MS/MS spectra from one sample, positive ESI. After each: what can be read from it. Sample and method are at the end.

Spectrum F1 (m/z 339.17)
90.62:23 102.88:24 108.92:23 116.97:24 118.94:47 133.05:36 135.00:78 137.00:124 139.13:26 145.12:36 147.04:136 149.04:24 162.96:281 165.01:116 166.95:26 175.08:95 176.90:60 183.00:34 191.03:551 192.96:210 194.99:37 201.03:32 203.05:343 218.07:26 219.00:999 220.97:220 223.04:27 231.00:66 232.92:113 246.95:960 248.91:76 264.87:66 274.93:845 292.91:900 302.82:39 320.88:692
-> Best ion formula, uncertain: C15H23N4O5+. The call may need more than this one scan. Eluted at 3.5 min.

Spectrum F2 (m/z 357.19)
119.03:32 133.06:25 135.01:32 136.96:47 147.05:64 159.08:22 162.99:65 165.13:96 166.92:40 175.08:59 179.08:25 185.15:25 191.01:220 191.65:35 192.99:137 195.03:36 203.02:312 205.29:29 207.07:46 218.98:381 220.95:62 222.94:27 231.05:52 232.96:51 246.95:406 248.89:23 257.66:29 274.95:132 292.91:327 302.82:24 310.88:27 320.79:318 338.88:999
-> Best ion formula, uncertain: C18H29O7+. The call may need more than this one scan. Eluted at 5.3 min.

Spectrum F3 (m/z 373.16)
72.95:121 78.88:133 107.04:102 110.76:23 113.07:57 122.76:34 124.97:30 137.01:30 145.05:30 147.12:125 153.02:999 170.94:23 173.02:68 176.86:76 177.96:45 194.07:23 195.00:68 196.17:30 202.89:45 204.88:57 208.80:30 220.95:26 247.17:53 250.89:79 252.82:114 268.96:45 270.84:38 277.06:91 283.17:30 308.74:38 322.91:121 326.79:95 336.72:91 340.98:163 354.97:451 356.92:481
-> Best ion formula, uncertain: C19H26NaO6+. The call may need more than this one scan. Eluted at 4.3 min.

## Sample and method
Listed for the study as a whole: Phyllanthus emblica, Terminalia bellirica, Terminalia chebula
Instrument: Sciex QTRAP 6500
Method: positive mode, IDA EMS-EPI, QTRAP 6500
Extract: methanol
Material: Triphala herbal formulation (dried fruit extract mixture)
Dataset: Global LC-MS/MS based metabolomic profiling of Triphala
Repository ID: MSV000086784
